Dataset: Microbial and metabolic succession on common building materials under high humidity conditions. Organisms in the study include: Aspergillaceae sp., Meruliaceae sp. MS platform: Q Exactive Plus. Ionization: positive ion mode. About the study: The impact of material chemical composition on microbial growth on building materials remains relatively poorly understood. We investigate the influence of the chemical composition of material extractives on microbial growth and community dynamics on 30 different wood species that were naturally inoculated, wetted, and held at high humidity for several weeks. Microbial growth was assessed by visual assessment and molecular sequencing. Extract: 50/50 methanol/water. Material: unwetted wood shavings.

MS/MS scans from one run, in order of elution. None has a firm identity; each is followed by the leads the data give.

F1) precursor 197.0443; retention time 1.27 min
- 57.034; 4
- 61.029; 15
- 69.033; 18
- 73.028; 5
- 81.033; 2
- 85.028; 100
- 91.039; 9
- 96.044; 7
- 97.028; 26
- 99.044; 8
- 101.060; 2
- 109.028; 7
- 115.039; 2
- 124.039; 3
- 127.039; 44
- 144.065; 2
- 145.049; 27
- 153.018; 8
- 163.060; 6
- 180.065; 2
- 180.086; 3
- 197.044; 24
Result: Best ion formula, uncertain: C9H9O5+. Confidence 0.84.
Annotated peaks: 197.044 = precursor; 153.018 = C7H5O4+ loss of C2H4O; 127.039 = C6H7O3+ loss of C3H2O2; 109.028 = C6H5O2+ loss of C3H4O3; 99.044 = C5H7O2+ loss of C4H2O3; 97.028 = C5H5O2+; 85.028 = C4H5O2+; 73.028 = C3H5O2+; 69.033 = C4H5O+; 61.029 = C2H5O2+

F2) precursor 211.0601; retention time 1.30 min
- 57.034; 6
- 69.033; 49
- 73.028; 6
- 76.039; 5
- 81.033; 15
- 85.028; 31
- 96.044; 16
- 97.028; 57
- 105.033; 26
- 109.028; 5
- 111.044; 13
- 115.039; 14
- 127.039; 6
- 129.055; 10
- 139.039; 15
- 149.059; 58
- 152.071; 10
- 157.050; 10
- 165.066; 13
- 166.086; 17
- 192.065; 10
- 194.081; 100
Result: The ion is C10H11O5+. This ion alone may not settle the call. Confidence 0.97.
Annotated peaks: 157.050 = C7H9O4+ loss of C3H2O; 149.059 = C9H9O2+ loss of CH2O3; 139.039 = C7H7O3+ loss of C3H4O2; 129.055 = C6H9O3+ loss of C4H2O2; 127.039 = C6H7O3+ loss of C4H4O2; 115.039 = C5H7O3+ loss of C5H4O2; 111.044 = C6H7O2+; 109.028 = C6H5O2+; 105.033 = C7H5O+; 97.028 = C5H5O2+; 85.028 = C4H5O2+; 81.033 = C5H5O+; 73.028 = C3H5O2+; 69.033 = C4H5O+; 57.034 = C3H5O+

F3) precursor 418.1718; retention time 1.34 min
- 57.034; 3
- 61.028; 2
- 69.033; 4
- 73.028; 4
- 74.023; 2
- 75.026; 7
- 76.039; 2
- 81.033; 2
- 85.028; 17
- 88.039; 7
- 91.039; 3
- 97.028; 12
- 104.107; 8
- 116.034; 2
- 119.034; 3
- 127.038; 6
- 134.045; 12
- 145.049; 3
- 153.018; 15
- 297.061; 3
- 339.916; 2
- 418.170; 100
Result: Best ion formula, uncertain: C19H24N5O6+. Confidence 0.73.
Annotated peaks: 418.170 = precursor; 153.018 = C7H5O4+; 145.049 = C6H9O4+; 134.045 = C4H8NO4+; 127.038 = C6H7O3+; 119.034 = C4H7O4+; 116.034 = C4H6NO3+; 104.107 = C5H14NO+; 97.028 = C5H5O2+; 91.039 = C3H7O3+; 88.039 = C3H6NO2+; 85.028 = C4H5O2+; 81.033 = C5H5O+; 76.039 = C2H6NO2+; 74.023 = C2H4NO2+; 73.028 = C3H5O2+; 69.033 = C4H5O+; 61.028 = C2H5O2+; 57.034 = C3H5O+

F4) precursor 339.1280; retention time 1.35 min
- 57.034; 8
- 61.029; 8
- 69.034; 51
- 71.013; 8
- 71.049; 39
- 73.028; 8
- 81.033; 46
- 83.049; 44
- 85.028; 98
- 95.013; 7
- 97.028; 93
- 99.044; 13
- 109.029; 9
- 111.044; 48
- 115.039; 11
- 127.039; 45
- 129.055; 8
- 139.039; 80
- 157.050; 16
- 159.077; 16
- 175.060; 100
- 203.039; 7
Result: C13H23O10+; most likely C13H22O10 as [M+H]+. No structure assigned. Confidence 0.75.
Annotated peaks: 203.039 = C4H11O9+; 175.060 = C7H11O5+; 157.050 = C7H9O4+; 139.039 = C7H7O3+; 129.055 = C6H9O3+; 127.039 = C6H7O3+; 115.039 = C5H7O3+; 111.044 = C6H7O2+; 109.029 = C6H5O2+; 99.044 = C5H7O2+; 97.028 = C5H5O2+; 95.013 = C5H3O2+; 85.028 = C4H5O2+; 83.049 = C5H7O+; 81.033 = C5H5O+; 73.028 = C3H5O2+; 71.049 = C4H7O+; 71.013 = C3H3O2+; 69.034 = C4H5O+; 61.029 = C2H5O2+; 57.034 = C3H5O+

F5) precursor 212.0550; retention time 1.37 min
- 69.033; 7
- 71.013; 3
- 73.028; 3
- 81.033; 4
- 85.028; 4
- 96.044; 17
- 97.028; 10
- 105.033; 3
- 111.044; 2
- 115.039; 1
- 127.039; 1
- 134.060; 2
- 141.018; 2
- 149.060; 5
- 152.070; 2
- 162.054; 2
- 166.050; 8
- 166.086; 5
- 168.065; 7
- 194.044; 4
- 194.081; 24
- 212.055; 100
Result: The ion is C9H10NO5+. Confidence 0.99.
Annotated peaks: 212.055 = precursor; 194.044 = C9H8NO4+ loss of H2O; 168.065 = C8H10NO3+ loss of CO2; 166.050 = C8H8NO3+ loss of CH2O2; 141.018 = C6H5O4+ loss of C3H5NO; 134.060 = C8H8NO+ loss of CH2O4; 127.039 = C6H7O3+ loss of C3H3NO2; 115.039 = C5H7O3+ loss of C4H3NO2; 111.044 = C6H7O2+; 105.033 = C7H5O+; 97.028 = C5H5O2+; 96.044 = C5H6NO+; 85.028 = C4H5O2+; 81.033 = C5H5O+; 73.028 = C3H5O2+; 71.013 = C3H3O2+; 69.033 = C4H5O+

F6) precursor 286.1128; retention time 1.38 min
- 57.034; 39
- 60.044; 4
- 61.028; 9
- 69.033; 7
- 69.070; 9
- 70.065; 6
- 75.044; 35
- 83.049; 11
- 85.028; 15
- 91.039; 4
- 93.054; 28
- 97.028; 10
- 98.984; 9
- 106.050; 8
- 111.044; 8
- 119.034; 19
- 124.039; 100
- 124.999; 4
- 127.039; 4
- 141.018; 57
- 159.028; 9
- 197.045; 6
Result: The ion is C9H20NO9+. A better scan would help confirm this. Confidence 0.98.
Annotated peaks: 197.045 = C9H9O5+ loss of H11NO4; 159.028 = C6H7O5+; 141.018 = C6H5O4+; 119.034 = C4H7O4+; 111.044 = C6H7O2+; 97.028 = C5H5O2+; 93.054 = C3H9O3+; 85.028 = C4H5O2+; 83.049 = C5H7O+; 75.044 = C3H7O2+; 69.070 = C5H9+; 69.033 = C4H5O+; 61.028 = C2H5O2+; 57.034 = C3H5O+

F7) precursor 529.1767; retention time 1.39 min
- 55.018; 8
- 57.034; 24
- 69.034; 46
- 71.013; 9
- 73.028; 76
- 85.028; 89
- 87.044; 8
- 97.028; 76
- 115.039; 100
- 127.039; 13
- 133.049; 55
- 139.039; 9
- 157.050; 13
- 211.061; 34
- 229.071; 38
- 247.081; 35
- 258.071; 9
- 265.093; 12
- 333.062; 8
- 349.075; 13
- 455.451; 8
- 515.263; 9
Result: Best ion formula, uncertain: C20H33O16+. Confidence 0.65.
Annotated peaks: 247.081 = C10H15O7+; 229.071 = C10H13O6+; 211.061 = C10H11O5+; 157.050 = C7H9O4+; 139.039 = C7H7O3+; 133.049 = C5H9O4+; 127.039 = C6H7O3+; 115.039 = C5H7O3+; 97.028 = C5H5O2+; 87.044 = C4H7O2+; 85.028 = C4H5O2+; 73.028 = C3H5O2+; 71.013 = C3H3O2+; 69.034 = C4H5O+; 57.034 = C3H5O+; 55.018 = C3H3O+

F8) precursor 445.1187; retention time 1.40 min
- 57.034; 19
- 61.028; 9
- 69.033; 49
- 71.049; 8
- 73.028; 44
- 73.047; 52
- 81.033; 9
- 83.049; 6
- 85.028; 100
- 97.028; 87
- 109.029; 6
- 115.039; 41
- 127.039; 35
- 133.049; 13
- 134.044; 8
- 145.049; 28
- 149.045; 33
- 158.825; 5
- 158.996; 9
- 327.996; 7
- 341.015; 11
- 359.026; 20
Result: Fragments with one fitting formula: 149.045 C5H9O5+, 145.049 C6H9O4+, 127.039 C6H7O3+, 115.039 C5H7O3+, 109.029 C6H5O2+, 97.028 C5H5O2+, 85.028 C4H5O2+, 83.049 C5H7O+, 81.033 C5H5O+, 73.028 C3H5O2+, 71.049 C4H7O+, 69.033 C4H5O+, 61.028 C2H5O2+, 57.034 C3H5O+.

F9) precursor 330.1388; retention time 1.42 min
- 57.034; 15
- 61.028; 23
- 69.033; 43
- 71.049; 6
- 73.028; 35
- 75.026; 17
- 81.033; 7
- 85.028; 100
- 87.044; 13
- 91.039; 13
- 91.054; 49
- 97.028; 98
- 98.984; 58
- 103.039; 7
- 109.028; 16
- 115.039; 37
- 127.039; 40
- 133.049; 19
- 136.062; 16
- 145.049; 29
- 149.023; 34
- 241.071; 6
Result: Best ion formula, uncertain: C11H24NO10+. Confidence 0.77.
Candidates for C11H20O10 [M+NH4]+, with the chance of each: 12% Vicianose, OC1COC(OCC2OC(O)C(O)C(O)C2O)C(O)C1O; 6% beta-Gal-(1->3)-Ara, OCC1OC(OC2C(O)COC(O)C2O)C(O)C(O)C1O; 5% 2-O-b-Galactopyranosyl-xylose, OCC1OC(OC2C(O)OCC(O)C2O)C(O)C(O)C1O; 5% sambubiose, OCC1OC(O)C(OC2OCC(O)C(O)C2O)C(O)C1O; 4% Galactose-beta-1,4-xylose, OCC1OC(OC2COC(O)C(O)C2O)C(O)C(O)C1O; 68% not listed
Annotated peaks: 241.071 = C11H13O6+ loss of H11NO4; 149.023 = C8H5O3+; 145.049 = C6H9O4+; 133.049 = C5H9O4+; 127.039 = C6H7O3+; 115.039 = C5H7O3+; 109.028 = C6H5O2+; 103.039 = C4H7O3+; 97.028 = C5H5O2+; 91.054 = C7H7+; 91.039 = C3H7O3+; 87.044 = C4H7O2+; 85.028 = C4H5O2+; 81.033 = C5H5O+; 73.028 = C3H5O2+; 71.049 = C4H7O+; 69.033 = C4H5O+; 61.028 = C2H5O2+; 57.034 = C3H5O+

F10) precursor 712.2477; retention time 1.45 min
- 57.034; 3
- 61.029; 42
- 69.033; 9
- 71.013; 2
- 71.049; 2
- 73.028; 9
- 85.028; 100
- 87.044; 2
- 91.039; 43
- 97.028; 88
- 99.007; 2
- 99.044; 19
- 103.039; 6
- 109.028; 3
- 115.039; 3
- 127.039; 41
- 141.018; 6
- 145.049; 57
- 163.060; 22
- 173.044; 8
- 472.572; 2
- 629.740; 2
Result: Best ion formula, uncertain: C29H46NO17S+. Confidence 0.54.
Annotated peaks: 173.044 = C7H9O5+; 163.060 = C6H11O5+; 145.049 = C6H9O4+; 141.018 = C6H5O4+; 127.039 = C6H7O3+; 103.039 = C4H7O3+; 99.044 = C5H7O2+; 97.028 = C5H5O2+; 91.039 = C3H7O3+; 85.028 = C4H5O2+; 73.028 = C3H5O2+; 69.033 = C4H5O+; 61.029 = C2H5O2+

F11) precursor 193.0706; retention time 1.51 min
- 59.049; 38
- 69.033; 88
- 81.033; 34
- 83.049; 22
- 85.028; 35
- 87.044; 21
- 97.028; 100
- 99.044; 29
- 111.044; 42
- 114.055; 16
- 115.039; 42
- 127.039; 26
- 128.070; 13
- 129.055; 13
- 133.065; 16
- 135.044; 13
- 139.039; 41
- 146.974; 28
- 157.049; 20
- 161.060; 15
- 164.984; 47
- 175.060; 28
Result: C7H13O6+; most likely C7H12O6 as [M+H]+. No structure assigned. Confidence 0.83.
Annotated peaks: 175.060 = C7H11O5+ loss of H2O; 157.049 = C7H9O4+ loss of 2 H2O; 139.039 = C7H7O3+ loss of 3 H2O; 129.055 = C6H9O3+ loss of CH2O2 + H2O; 127.039 = C6H7O3+ loss of CH6O3; 115.039 = C5H7O3+ loss of C2H6O3; 111.044 = C6H7O2+ loss of CH6O4; 99.044 = C5H7O2+ loss of C2H6O4; 97.028 = C5H5O2+ loss of C2H8O4; 87.044 = C4H7O2+; 85.028 = C4H5O2+; 83.049 = C5H7O+; 81.033 = C5H5O+; 69.033 = C4H5O+; 59.049 = C3H7O+

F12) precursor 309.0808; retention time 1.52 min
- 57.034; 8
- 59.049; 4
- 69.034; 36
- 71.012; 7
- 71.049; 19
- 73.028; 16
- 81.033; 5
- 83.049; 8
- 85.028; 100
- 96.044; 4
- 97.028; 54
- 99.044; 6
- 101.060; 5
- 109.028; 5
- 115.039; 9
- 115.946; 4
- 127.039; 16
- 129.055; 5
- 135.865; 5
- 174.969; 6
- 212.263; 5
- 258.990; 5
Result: Best ion formula, uncertain: C11H17O10+. Confidence 0.67.
Annotated peaks: 129.055 = C6H9O3+; 127.039 = C6H7O3+; 115.039 = C5H7O3+; 109.028 = C6H5O2+; 101.060 = C5H9O2+; 99.044 = C5H7O2+; 97.028 = C5H5O2+; 85.028 = C4H5O2+; 83.049 = C5H7O+; 81.033 = C5H5O+; 73.028 = C3H5O2+; 71.049 = C4H7O+; 71.012 = C3H3O2+; 69.034 = C4H5O+; 59.049 = C3H7O+; 57.034 = C3H5O+

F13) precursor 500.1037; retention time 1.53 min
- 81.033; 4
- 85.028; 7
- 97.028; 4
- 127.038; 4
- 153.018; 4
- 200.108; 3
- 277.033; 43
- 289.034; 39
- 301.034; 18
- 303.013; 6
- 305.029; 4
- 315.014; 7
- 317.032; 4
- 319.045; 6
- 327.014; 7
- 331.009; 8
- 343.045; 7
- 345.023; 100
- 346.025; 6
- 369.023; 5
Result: C20H22NO14+; most likely C20H18O14 as [M+NH4]+. No structure assigned. Some main peaks are unassigned, so the spectrum may be mixed.

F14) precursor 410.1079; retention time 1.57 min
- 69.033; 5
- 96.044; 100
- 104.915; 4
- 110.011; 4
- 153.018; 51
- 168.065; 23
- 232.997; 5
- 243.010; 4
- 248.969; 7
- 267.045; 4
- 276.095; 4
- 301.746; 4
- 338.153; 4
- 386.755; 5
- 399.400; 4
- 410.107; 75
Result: Fragments with one fitting formula: 168.065 C8H10NO3+, 96.044 C5H6NO+.

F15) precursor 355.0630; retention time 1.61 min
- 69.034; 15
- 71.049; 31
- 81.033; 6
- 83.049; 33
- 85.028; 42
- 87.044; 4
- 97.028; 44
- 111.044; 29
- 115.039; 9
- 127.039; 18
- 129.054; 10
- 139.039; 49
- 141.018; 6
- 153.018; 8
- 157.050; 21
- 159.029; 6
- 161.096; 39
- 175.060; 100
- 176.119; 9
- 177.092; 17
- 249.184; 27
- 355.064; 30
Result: C13H16NaO10+; most likely C13H16O10 as [M+Na]+. No structure assigned. This ion alone may not settle the call. Confidence 0.71.
Annotated peaks: 355.064 = precursor; 175.060 = C7H11O5+; 159.029 = C6H7O5+; 157.050 = C7H9O4+; 153.018 = C7H5O4+; 141.018 = C6H5O4+; 139.039 = C7H7O3+; 129.054 = C6H9O3+; 127.039 = C6H7O3+; 115.039 = C5H7O3+; 111.044 = C6H7O2+; 97.028 = C5H5O2+; 85.028 = C4H5O2+; 83.049 = C5H7O+; 81.033 = C5H5O+; 71.049 = C4H7O+; 69.034 = C4H5O+

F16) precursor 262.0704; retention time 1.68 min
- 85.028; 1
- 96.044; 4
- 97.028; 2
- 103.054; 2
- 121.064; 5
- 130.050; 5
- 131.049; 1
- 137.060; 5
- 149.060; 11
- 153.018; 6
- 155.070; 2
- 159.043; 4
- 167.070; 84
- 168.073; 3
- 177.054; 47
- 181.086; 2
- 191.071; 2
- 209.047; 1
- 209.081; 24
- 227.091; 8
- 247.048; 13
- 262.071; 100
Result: C13H12NO5+; most likely C13H11NO5 as [M+H]+. No structure assigned.

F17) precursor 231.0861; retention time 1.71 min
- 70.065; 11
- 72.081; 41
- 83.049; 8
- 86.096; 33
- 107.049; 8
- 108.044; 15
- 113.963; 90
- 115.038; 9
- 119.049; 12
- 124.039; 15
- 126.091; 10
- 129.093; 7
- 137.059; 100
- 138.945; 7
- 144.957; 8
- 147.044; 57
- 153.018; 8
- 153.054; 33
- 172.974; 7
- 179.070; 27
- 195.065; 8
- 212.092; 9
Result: Fragments with one fitting formula: 153.054 C8H9O3+, 126.091 C7H12NO+, 124.039 C6H6NO2+, 115.038 C5H7O3+, 108.044 C6H6NO+, 107.049 C7H7O+, 83.049 C5H7O+, 72.081 C4H10N+, 70.065 C4H8N+.

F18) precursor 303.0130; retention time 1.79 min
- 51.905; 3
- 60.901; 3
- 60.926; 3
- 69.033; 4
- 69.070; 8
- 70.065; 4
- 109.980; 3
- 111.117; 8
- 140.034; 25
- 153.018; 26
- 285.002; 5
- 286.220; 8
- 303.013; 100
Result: Losses from the precursor: H2O to 285.002. Fragments with one fitting formula: 140.034 C6H6NO3+, 70.065 C4H8N+, 69.070 C5H9+, 69.033 C4H5O+.

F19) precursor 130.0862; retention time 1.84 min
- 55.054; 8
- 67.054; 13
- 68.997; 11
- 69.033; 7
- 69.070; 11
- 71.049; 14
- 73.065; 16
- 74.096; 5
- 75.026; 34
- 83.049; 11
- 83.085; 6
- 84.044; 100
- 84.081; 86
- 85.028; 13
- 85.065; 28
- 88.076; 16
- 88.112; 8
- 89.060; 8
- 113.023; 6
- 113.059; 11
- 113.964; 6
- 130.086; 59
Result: C6H12NO2+; most likely C6H11NO2 as [M+H]+. No structure assigned. Confidence 0.77.
Candidates for C6H11NO2 [M+H]+, with the chance of each: 5% 2-iminohexanoic acid, CCCCC(=N)C(=O)O; 5% vigabatrin, C=CC(N)CCC(=O)O; 5% 2-imino-3-methylpentanoic acid, CCC(C)C(=N)C(=O)O; 85% not listed
Annotated peaks: 130.086 = precursor; 113.059 = C6H9O2+ loss of NH3; 89.060 = C4H9O2+ loss of C2H3N; 88.076 = C4H10NO+ loss of C2H2O; 85.065 = C5H9O+ loss of CH3NO; 85.028 = C4H5O2+ loss of C2H7N; 84.081 = C5H10N+ loss of CH2O2; 84.044 = C4H6NO+ loss of C2H6O; 83.049 = C5H7O+ loss of CH5NO; 74.096 = C4H12N+ loss of C2O2; 73.065 = C4H9O+ loss of C2H3NO; 71.049 = C4H7O+ loss of C2H5NO; 69.070 = C5H9+ loss of CH3NO2; 69.033 = C4H5O+ loss of C2H7NO; 68.997 = C3HO2+ loss of C3H11N; 67.054 = C5H7+ loss of CH5NO2; 55.054 = C4H7+ loss of C2H5NO2

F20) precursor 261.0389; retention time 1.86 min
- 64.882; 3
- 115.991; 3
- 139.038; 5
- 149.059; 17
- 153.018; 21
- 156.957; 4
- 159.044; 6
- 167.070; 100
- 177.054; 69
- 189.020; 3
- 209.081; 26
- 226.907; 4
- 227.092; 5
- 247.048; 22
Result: Best ion formula, uncertain: C13H9O6+. Some main peaks are unassigned, so the spectrum may be mixed.

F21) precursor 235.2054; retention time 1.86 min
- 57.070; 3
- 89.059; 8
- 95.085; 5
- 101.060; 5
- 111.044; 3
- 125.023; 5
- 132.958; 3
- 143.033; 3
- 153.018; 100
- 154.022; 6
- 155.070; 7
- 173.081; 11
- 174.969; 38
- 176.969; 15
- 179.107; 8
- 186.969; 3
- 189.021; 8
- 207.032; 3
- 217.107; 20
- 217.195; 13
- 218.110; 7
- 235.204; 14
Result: Best ion formula, uncertain: C16H27O+. Some main peaks are unassigned, so the spectrum may be mixed.

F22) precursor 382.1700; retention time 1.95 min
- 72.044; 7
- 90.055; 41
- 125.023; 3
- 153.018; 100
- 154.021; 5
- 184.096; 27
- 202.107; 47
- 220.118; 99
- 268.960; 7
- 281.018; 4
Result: Best ion formula, uncertain: C15H28NO10+. Confidence 0.64.
Candidates for C15H27NO10 [M+H]+, with the chance of each: 23% CC(C)(COC1OC(CO)C(O)C(O)C1O)C(O)C(=O)NCCC(=O)O; 77% not listed
Annotated peaks: 220.118 = C9H18NO5+; 202.107 = C9H16NO4+; 184.096 = C9H14NO3+; 153.018 = C7H5O4+; 90.055 = C3H8NO2+; 72.044 = C3H6NO+
